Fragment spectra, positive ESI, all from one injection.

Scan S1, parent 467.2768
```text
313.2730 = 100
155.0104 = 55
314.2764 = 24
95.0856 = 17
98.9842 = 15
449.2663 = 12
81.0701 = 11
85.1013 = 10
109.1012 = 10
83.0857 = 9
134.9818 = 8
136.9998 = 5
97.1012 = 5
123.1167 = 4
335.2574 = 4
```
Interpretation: Tentative composition C22H44O8P+. Class: Glycerophospholipids. RT 5.1 min.
Annotated peaks: 81.0701: C6H9+; 83.0857: C6H11+; 85.1013: C6H13+; 95.0856: C7H11+; 97.1012: C7H13+; 98.9842: H4O4P+; 109.1012: C8H13+; 123.1167: C9H15+; 136.9998: C3H6O4P+; 155.0104: C3H8O5P+; 313.2730: C19H37O3+; 335.2574: C21H35O3+; 449.2663: C22H42O7P+

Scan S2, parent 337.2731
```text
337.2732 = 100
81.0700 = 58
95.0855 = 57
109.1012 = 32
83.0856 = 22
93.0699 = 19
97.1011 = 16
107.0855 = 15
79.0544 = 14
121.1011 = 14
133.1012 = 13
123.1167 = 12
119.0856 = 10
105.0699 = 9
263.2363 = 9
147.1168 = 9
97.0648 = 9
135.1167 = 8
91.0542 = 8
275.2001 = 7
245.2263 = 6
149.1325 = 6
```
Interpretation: Tentatively the lipid MG 18:2 (C21H38O4, [M+H-H2O]+). RT 5.2 min.
Annotated peaks: 79.0544: C6H7+; 81.0700: C6H9+; 83.0856: C6H11+; 91.0542: C7H7+; 93.0699: C7H9+; 95.0855: C7H11+; 97.0648: C6H9O+; 97.1011: C7H13+; 105.0699: C8H9+; 107.0855: C8H11+; 109.1012: C8H13+; 119.0856: C9H11+; 121.1011: C9H13+; 123.1167: C9H15+; 133.1012: C10H13+; 135.1167: C10H15+; 147.1168: C11H15+; 149.1325: C11H17+; 245.2263: C18H29+; 263.2363: C18H31O+; 275.2001: C18H27O2+; 337.2732: precursor

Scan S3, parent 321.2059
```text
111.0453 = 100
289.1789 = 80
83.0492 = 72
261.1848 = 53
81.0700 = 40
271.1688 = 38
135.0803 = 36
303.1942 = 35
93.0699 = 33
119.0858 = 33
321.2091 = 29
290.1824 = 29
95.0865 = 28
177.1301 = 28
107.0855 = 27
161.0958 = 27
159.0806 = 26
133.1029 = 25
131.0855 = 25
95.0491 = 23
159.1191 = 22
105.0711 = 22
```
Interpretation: Composition C19H29O4+; not identified further. RT 5.2 min.
Annotated peaks: 81.0700: C6H9+; 83.0492: C5H7O+; 93.0699: C7H9+; 95.0491: C6H7O+; 95.0865: C7H11+; 107.0855: C8H11+; 119.0858: C9H11+; 131.0855: C10H11+; 135.0803: C9H11O+; 159.0806: C11H11O+; 161.0958: C11H13O+; 261.1848: C17H25O2+; 271.1688: C18H23O2+; 289.1789: C18H25O3+; 303.1942: C19H27O3+; 321.2091: precursor

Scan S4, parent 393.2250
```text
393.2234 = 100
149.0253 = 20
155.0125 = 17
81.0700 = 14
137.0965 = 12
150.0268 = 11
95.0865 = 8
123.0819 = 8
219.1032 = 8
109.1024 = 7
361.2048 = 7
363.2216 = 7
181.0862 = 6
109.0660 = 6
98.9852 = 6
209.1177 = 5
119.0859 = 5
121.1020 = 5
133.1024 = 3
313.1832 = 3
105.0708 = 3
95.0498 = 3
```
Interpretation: Tentative composition C20H34NaO6+. RT 5.2 min.

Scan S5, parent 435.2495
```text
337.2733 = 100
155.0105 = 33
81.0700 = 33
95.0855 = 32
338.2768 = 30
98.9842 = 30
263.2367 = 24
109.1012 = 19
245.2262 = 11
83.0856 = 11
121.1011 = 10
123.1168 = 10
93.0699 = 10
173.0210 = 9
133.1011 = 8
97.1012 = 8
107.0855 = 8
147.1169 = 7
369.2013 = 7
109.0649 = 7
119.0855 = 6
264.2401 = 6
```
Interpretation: Tentatively the lipid LPA 18:2 (C21H39O7P, [M+H]+). RT 5.2 min.
Annotated peaks: 81.0700: C6H9+; 83.0856: C6H11+; 93.0699: C7H9+; 95.0855: C7H11+; 97.1012: C7H13+; 98.9842: H4O4P+; 107.0855: C8H11+; 109.0649: C7H9O+; 109.1012: C8H13+; 119.0855: C9H11+; 121.1011: C9H13+; 123.1168: C9H15+; 133.1011: C10H13+; 147.1169: C11H15+; 155.0105: C3H8O5P+; 173.0210: C3H10O6P+; 245.2262: C18H29+; 263.2367: C18H31O+; 337.2733: C21H37O3+

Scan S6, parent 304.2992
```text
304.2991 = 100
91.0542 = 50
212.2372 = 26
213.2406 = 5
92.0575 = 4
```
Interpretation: Likely Benzododecinium, CCCCCCCCCCCC[N+](C)(C)Cc1ccccc1 or a close isomer (C21H38N, [M]+). RT 5.2 min.
Annotated peaks: 91.0542: C7H7+; 212.2372: C14H30N+; 304.2991: precursor
Possible structures for C21H38N [M]+ (probability): 0.80 Benzododecinium, CCCCCCCCCCCC[N+](C)(C)Cc1ccccc1; 0.20 something else

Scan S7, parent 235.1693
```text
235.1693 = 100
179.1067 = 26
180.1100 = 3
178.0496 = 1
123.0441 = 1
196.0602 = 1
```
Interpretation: [M+H]+ of C15H22O2, probably 3,5-Ditert-butyl-4-hydroxybenzaldehyde, CC(C)(C)c1cc(C=O)cc(C(C)(C)C)c1O. RT 5.2 min.
Annotated peaks: 123.0441: C7H7O2+; 179.1067: C11H15O2+ (*c1cc(C=O)cc(C(C)(C)C)c1O); 235.1693: precursor
Possible structures for C15H22O2 [M+H]+ (probability): 0.89 3,5-Ditert-butyl-4-hydroxybenzaldehyde, CC(C)(C)c1cc(C=O)cc(C(C)(C)C)c1O; 0.05 3,5-Di-tert-butylsalicylaldehyde, CC(C)(C)c1cc(C=O)c(O)c(C(C)(C)C)c1; 0.06 something else

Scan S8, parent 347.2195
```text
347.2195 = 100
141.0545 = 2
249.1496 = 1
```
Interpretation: Tentative composition C19H32NaO4+. A better scan would help confirm this. RT 5.2 min.
Annotated peaks: 141.0545: C7H9O3+; 249.1496: C15H21O3+; 347.2195: precursor

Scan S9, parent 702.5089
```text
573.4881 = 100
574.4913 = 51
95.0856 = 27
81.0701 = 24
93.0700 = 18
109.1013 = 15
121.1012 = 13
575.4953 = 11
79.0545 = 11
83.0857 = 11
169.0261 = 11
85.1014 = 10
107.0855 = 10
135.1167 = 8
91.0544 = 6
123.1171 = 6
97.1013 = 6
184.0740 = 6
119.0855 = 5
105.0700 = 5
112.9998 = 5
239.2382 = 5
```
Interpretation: Tentative composition C38H73NO8P+. RT 5.2 min.
Annotated peaks: 79.0545: C6H7+; 81.0701: C6H9+; 83.0857: C6H11+; 85.1014: C6H13+; 91.0544: C7H7+; 93.0700: C7H9+; 95.0856: C7H11+; 97.1013: C7H13+; 105.0700: C8H9+; 107.0855: C8H11+; 109.1013: C8H13+; 112.9998: CH6O4P+; 119.0855: C9H11+; 121.1012: C9H13+; 123.1171: C9H15+; 135.1167: C10H15+; 169.0261: C4H10O5P+; 184.0740: C5H15NO4P+; 239.2382: C16H31O+; 573.4881: C37H65O4+
Possible structures for C38H69O8P [M+NH4]+ (probability): 0.13 CCC=CCC=CCC=CCCCCCCCC(=O)OC(COC(=O)CCCCCCCCCCCCCCC)COP(=O)(O)OC; 0.87 something else

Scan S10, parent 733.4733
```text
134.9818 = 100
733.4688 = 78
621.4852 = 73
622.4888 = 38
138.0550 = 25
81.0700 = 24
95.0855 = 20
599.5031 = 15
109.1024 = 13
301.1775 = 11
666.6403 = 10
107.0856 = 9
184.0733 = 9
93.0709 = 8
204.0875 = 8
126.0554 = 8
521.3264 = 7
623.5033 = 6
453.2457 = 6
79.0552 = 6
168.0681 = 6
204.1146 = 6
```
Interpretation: By mass alone: 126.0554 C6H8NO2+, 107.0856 C8H11+, 95.0855 C7H11+, 81.0700 C6H9+, 79.0552 C6H7+. No formula scored well. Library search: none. RT 5.3 min.

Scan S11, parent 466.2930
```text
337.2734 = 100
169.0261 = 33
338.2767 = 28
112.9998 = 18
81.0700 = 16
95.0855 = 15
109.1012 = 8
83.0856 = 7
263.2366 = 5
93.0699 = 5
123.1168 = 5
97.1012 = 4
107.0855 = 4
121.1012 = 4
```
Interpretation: Tentatively CCCCCC=CCC=CCCCCCCCC(=O)OCC(O)COP(=O)(O)OC or a related isomer (C22H41O7P, [M+NH4]+). Class: Glycerophospholipids. RT 5.3 min.
Annotated peaks: 81.0700: C6H9+; 83.0856: C6H11+; 93.0699: C7H9+; 95.0855: C7H11+; 97.1012: C7H13+; 107.0855: C8H11+; 109.1012: C8H13+; 112.9998: CH6O4P+; 121.1012: C9H13+; 123.1168: C9H15+; 169.0261: C4H10O5P+; 263.2366: C18H31O+; 337.2734: C21H37O3+
Possible structures for C22H41O7P [M+NH4]+ (probability): 0.52 CCCCCC=CCC=CCCCCCCCC(=O)OCC(O)COP(=O)(O)OC; 0.04 CCCCCC=CCC=CCCCCCCCC(=O)OC(CO)COP(=O)(O)OC (in silico); 0.44 something else

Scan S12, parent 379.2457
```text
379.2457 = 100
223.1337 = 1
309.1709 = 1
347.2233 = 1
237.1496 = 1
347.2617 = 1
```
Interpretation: Ion C20H36NaO5+, likely [M+Na]+ of C20H36O5; structure open. RT 5.3 min.

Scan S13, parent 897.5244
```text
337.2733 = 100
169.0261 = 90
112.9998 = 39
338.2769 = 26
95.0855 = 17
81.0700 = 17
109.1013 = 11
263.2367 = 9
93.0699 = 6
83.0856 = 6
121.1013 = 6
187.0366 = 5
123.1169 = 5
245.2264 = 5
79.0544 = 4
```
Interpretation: Ion C44H83O14P2+, likely [2M+H]+ of C22H41O7P; structure open. Another ion of the same compound would help confirm this. RT 5.3 min.
Annotated peaks: 79.0544: C6H7+; 81.0700: C6H9+; 83.0856: C6H11+; 93.0699: C7H9+; 95.0855: C7H11+; 109.1013: C8H13+; 112.9998: CH6O4P+; 121.1013: C9H13+; 123.1169: C9H15+; 169.0261: C4H10O5P+; 187.0366: C4H12O6P+; 245.2264: C18H29+; 263.2367: C18H31O+; 337.2733: C21H37O3+

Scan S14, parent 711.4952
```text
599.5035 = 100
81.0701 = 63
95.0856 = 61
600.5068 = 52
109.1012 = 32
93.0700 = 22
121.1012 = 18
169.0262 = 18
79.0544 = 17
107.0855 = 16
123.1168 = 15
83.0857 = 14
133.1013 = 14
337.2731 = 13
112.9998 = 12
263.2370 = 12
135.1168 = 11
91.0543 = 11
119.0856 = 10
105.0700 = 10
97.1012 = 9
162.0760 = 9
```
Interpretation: Tentatively CCCCCC=CCC=CCCCCCCCC(=O)OCC(COP(=O)(O)OC)OC(=O)CCCCCCCC=CCC=CCCCCC or a related isomer (C40H71O8P, [M+H]+). Class: Glycerophospholipids. RT 5.3 min.
Annotated peaks: 79.0544: C6H7+; 81.0701: C6H9+; 83.0857: C6H11+; 91.0543: C7H7+; 93.0700: C7H9+; 95.0856: C7H11+; 97.1012: C7H13+; 105.0700: C8H9+; 107.0855: C8H11+; 109.1012: C8H13+; 112.9998: CH6O4P+; 119.0856: C9H11+; 121.1012: C9H13+; 123.1168: C9H15+; 133.1013: C10H13+; 135.1168: C10H15+; 169.0262: C4H10O5P+; 263.2370: C18H31O+; 337.2731: C21H37O3+; 599.5035: C39H67O4+
Possible structures for C40H71O8P [M+H]+ (probability): 0.56 CCCCCC=CCC=CCCCCCCCC(=O)OCC(COP(=O)(O)OC)OC(=O)CCCCCCCC=CCC=CCCCCC; 0.44 something else

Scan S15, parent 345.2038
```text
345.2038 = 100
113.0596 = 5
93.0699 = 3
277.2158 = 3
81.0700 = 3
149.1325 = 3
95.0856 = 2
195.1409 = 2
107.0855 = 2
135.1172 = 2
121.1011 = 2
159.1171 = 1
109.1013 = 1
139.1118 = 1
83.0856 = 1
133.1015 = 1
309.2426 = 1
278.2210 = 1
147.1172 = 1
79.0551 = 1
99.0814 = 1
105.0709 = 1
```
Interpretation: Tentative composition C19H30NaO4+. RT 5.3 min.
Annotated peaks: 79.0551: C6H7+; 81.0700: C6H9+; 83.0856: C6H11+; 93.0699: C7H9+; 95.0856: C7H11+; 99.0814: C6H11O+; 105.0709: C8H9+; 107.0855: C8H11+; 109.1013: C8H13+; 113.0596: C6H9O2+; 121.1011: C9H13+; 133.1015: C10H13+; 135.1172: C10H15+; 139.1118: C9H15O+; 147.1172: C11H15+; 149.1325: C11H17+; 159.1171: C12H15+; 277.2158: C18H29O2+; 345.2038: precursor

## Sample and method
Species: Zea mays
MS platform: Q-Exactive
Preparation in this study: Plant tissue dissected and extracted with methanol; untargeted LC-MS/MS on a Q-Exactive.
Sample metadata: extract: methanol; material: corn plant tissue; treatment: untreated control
Dataset: Corn-Bacillus Interaction V
Keywords: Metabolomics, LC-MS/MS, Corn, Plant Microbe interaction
